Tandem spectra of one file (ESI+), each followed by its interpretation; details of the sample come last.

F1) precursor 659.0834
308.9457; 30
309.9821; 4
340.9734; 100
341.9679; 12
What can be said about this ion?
Reads as inorganic or metal-containing ion. Observed at 6.7 min.

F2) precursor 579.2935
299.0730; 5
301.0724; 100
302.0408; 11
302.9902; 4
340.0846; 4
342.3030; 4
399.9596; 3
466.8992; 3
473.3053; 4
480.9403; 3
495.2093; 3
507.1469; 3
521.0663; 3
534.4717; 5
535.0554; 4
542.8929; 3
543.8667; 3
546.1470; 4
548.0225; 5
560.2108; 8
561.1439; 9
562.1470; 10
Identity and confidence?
Ion formula probably C32H44NaO8+. Observed at 5.2 min.

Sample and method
Organism: Fungi
Mass spectrometer: amaZon X
Preparation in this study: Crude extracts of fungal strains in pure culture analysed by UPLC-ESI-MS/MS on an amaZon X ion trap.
Run details: material: crude extract of pure fungal culture; setting: root endosphere isolate; method: UPLC-ESI-MS/MS, amaZon X
Study: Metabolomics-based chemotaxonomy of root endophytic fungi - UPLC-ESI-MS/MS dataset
